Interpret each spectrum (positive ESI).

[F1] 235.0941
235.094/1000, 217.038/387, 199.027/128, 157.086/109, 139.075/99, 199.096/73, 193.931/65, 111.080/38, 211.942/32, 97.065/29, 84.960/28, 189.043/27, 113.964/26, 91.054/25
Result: Ion formula probably C11H16NaO4+. This scan alone may not settle the call. tR 98 s.

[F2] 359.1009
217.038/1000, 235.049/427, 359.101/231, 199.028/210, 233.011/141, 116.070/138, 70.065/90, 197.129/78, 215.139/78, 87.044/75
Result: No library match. Formula: undetermined. Fragments with one fitting formula: 116.070 C5H10NO2+, 87.044 C4H7O2+, 70.065 C4H8N+. tR 98 s.

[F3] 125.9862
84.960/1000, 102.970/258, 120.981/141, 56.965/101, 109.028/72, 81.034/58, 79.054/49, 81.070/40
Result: Probably not a sample metabolite as such: calcium adduct ion, CaC3H4NO2+. tR 101 s.

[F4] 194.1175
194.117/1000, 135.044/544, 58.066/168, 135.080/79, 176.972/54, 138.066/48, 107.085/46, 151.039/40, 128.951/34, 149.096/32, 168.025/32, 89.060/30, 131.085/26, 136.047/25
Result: Ion C11H16NO2+, likely [M+H]+ of C11H15NO2; structure open. tR 101 s.
Annotated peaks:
- 194.117: C11H16NO2+ (precursor)
- 149.096: C10H13O+
- 135.080: C9H11O+
- 135.044: C8H7O2+
- 131.085: C10H11+
- 107.085: C8H11+
- 58.066: C3H8N+

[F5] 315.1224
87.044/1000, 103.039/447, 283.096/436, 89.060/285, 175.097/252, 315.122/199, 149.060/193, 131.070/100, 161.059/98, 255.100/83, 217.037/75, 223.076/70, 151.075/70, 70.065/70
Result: Ion formula probably C18H19O5+. tR 101 s.
Annotated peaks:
- 315.122: C18H19O5+ (precursor)
- 283.096: C17H15O4+
- 255.100: C16H15O3+
- 223.076: C15H11O2+
- 161.059: C10H9O2+
- 151.075: C9H11O2+
- 149.060: C9H9O2+
- 131.070: C6H11O3+
- 103.039: C4H7O3+
- 87.044: C4H7O2+

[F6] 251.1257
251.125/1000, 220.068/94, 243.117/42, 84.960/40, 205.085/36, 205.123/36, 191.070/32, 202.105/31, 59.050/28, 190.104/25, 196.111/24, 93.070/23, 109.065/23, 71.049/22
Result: Ion formula probably C12H20NaO4+. This ion alone may not settle the call. tR 102 s.

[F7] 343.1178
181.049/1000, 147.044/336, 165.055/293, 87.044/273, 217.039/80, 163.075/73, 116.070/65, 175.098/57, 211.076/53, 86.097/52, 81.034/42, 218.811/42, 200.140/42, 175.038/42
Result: Ion formula probably C19H19O6+. tR 103 s.
Annotated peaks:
- 211.076: C14H11O2+
- 181.049: C9H9O4+
- 175.038: C10H7O3+
- 165.055: C9H9O3+
- 163.075: C10H11O2+
- 147.044: C9H7O2+
- 87.044: C4H7O2+
- 81.034: C5H5O+

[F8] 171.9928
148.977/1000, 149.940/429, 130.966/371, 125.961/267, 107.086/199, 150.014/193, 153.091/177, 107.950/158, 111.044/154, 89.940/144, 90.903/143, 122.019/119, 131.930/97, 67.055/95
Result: Likely inorganic or metal-containing ion. tR 103 s.

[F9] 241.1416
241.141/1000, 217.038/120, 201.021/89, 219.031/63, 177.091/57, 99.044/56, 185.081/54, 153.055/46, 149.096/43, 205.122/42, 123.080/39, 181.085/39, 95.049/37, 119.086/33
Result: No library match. Formula: undetermined. Fragments with one fitting formula: 119.086 C9H11+. tR 104 s.

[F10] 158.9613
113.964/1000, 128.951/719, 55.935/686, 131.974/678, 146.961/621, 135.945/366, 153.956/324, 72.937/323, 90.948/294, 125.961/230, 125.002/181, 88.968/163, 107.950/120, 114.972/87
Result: Likely inorganic or metal-containing ion. tR 105 s.

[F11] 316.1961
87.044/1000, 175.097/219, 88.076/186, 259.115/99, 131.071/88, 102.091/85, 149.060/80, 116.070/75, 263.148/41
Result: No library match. Formula: undetermined. Fragments with one fitting formula: 131.071 C6H11O3+, 116.070 C5H10NO2+, 88.076 C4H10NO+, 87.044 C4H7O2+. tR 106 s.

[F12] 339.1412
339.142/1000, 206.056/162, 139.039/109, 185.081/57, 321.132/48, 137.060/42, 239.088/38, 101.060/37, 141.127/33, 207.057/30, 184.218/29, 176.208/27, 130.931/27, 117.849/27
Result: Ion formula probably C15H24NaO7+. tR 108 s.
Annotated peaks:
- 339.142: C15H24NaO7+ (precursor)
- 321.132: C15H22NaO6+
- 239.088: C10H16NaO5+
- 185.081: C9H13O4+
- 141.127: C9H17O+
- 139.039: C7H7O3+
- 137.060: C8H9O2+
- 101.060: C5H9O2+

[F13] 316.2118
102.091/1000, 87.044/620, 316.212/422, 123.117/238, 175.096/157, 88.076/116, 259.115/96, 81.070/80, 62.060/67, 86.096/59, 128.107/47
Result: Ion C16H30NO5+, likely [M+H]+ of C16H29NO5; structure open. tR 109 s.
Annotated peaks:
- 316.212: C16H30NO5+ (precursor)
- 175.096: C8H15O4+
- 128.107: C7H14NO+
- 123.117: C9H15+
- 102.091: C5H12NO+
- 88.076: C4H10NO+
- 87.044: C4H7O2+
- 86.096: C5H12N+
- 81.070: C6H9+
- 62.060: C2H8NO+
Chance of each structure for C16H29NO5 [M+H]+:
- 0.13 CC1(C)CC(OC(=O)CCCC(=O)O)CC(C)(C)N1CCO (in silico)
- 0.03 COC(=O)CCC(=O)OCCN1C(C)(C)CC(O)CC1(C)C
- 0.84 none of these

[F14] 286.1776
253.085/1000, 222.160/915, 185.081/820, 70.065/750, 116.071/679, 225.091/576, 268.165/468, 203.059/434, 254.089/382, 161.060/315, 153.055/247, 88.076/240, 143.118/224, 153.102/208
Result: Ion formula probably C13H24N3O4+. This scan alone may not settle the call. tR 109 s.
Annotated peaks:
- 268.165: C13H22N3O3+
- 222.160: C12H20N3O+
- 185.081: C9H13O4+
- 161.060: C10H9O2+
- 153.102: C8H13N2O+
- 153.055: C8H9O3+
- 143.118: C7H15N2O+
- 116.071: C5H10NO2+
- 88.076: C4H10NO+
- 70.065: C4H8N+
Chance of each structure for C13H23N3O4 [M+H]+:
- 0.28 Ala-Val-Pro, CC(N)C(=O)NC(C(=O)N1CCCC1C(=O)O)C(C)C
- 0.72 none of these

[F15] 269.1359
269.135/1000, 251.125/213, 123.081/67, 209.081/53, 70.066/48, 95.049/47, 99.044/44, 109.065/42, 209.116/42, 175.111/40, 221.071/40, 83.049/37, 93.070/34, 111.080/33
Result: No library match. Formula: undetermined. Mass differences fit H2O to 251.125, C2H4O2 to 209.116. Fragments with one fitting formula: 93.070 C7H9+, 83.049 C5H7O+, 70.066 C4H8N+. Commonly read as 70.066 (proline immonium), though other structures fit. tR 110 s.

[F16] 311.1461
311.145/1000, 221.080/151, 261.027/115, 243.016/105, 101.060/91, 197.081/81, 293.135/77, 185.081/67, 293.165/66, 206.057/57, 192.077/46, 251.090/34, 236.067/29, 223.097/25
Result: Ion formula probably C14H24NaO6+. tR 110 s.

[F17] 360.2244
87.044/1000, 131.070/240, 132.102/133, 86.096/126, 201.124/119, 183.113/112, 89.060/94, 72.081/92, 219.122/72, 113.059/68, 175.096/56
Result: Ion formula probably C14H34NO9+. tR 112 s.
Annotated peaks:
- 175.096: C8H15O4+
- 131.070: C6H11O3+
- 113.059: C6H9O2+
- 89.060: C4H9O2+
- 87.044: C4H7O2+

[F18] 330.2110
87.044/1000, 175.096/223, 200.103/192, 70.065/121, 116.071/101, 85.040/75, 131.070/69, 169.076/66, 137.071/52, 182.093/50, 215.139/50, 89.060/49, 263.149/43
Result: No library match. Formula: undetermined. Fragments with one fitting formula: 116.071 C5H10NO2+, 87.044 C4H7O2+, 85.040 C3H5N2O+, 70.065 C4H8N+. tR 113 s.

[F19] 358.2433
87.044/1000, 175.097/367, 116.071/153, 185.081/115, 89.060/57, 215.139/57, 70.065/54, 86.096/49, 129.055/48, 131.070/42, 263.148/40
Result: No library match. Formula: undetermined. Fragments with one fitting formula: 116.071 C5H10NO2+, 89.060 C4H9O2+, 87.044 C4H7O2+, 70.065 C4H8N+. tR 113 s.

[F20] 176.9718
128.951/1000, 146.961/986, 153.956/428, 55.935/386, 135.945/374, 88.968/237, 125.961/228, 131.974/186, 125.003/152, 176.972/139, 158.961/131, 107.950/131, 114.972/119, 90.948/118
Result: Likely inorganic or metal-containing ion. tR 114 s.

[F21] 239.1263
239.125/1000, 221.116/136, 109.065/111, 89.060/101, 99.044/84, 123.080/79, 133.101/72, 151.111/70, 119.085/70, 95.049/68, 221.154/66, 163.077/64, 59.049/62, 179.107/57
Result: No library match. Formula: undetermined. Mass differences fit H2O to 221.116. Fragments with one fitting formula: 133.101 C10H13+, 119.085 C9H11+, 89.060 C4H9O2+, 59.049 C3H7O+. Commonly read as 89.060 (polyethylene glycol unit), though other structures fit. tR 115 s.

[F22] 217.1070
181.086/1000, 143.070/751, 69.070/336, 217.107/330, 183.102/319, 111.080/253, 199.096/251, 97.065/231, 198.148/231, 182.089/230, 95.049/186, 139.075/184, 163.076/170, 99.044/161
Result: Ion C10H17O5+, likely [M+H]+ of C10H16O5; structure open. tR 115 s.
Annotated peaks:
- 217.107: C10H17O5+ (precursor)
- 199.096: C10H15O4+
- 181.086: C10H13O3+
- 163.076: C10H11O2+
- 143.070: C7H11O3+
- 139.075: C8H11O2+
- 111.080: C7H11O+
- 99.044: C5H7O2+
- 97.065: C6H9O+
- 95.049: C6H7O+
- 69.070: C5H9+

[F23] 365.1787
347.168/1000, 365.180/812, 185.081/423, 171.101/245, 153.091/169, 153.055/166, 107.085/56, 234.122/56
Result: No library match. Candidate ion formulas, none certain: C14H30NaO9+ (77% of fragment height). Mass differences fit H2O to 347.168. Fragments with one fitting formula: 153.055 C8H9O3+, 107.085 C8H11+. tR 115 s.

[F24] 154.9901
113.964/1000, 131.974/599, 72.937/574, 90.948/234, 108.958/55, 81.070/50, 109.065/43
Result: Likely inorganic or metal-containing ion. tR 116 s.

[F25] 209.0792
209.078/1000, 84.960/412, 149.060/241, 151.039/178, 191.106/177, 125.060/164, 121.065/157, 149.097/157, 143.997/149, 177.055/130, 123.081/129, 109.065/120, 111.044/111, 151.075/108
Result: Ion formula probably C9H14NaO4+. This ion alone may not settle the call. tR 116 s.

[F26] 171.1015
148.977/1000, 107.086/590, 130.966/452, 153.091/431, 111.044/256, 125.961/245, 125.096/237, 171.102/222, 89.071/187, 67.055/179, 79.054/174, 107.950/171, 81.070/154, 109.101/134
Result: Ion C9H15O3+, likely [M+H]+ of C9H14O3; structure open. tR 116 s.

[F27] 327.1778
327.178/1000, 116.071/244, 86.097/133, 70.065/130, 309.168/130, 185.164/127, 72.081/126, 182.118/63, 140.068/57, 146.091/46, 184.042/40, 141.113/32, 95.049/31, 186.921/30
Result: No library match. Candidate ion formulas, none certain: C13H23N6O4+ (84% of fragment height). Top candidate: [M+H]+ of C13H22N6O4. Assuming C13H23N6O4+: fragment formulas: 309.168 C13H21N6O3+, 185.164 C10H21N2O+, 182.118 C10H16NO2+, 141.113 C6H13N4+, 116.071 C5H10NO2+, 95.049 C6H7O+, 86.097 C5H12N+, 72.081 C4H10N+, 70.065 C4H8N+. Mass differences fit H2O to 309.168. tR 117 s.

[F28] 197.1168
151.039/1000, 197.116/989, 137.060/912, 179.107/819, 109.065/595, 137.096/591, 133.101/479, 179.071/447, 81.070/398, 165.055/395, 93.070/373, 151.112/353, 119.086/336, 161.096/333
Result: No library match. Formula: undetermined. Mass differences fit H2O to 179.107, CH2O2 to 151.112, C2H4O2 to 137.096, CH2O2 + H2O to 133.101. Fragments with one fitting formula: 151.112 C10H15O+, 133.101 C10H13+, 119.086 C9H11+, 93.070 C7H9+, 81.070 C6H9+. tR 117 s.

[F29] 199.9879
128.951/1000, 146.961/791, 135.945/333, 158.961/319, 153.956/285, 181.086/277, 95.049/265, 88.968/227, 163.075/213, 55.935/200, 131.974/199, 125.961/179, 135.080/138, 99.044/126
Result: Likely inorganic or metal-containing ion. tR 118 s.

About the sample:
Organism or sample type: Homo sapiens
Mass spectrometer: Q Exactive
Method: C18 RP-UHPLC Q Exactive positive
Dose: 1 mg feces
Material: feces
Title: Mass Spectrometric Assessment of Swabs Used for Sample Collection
Tags: Swab, metabolomics, GNPS, feces
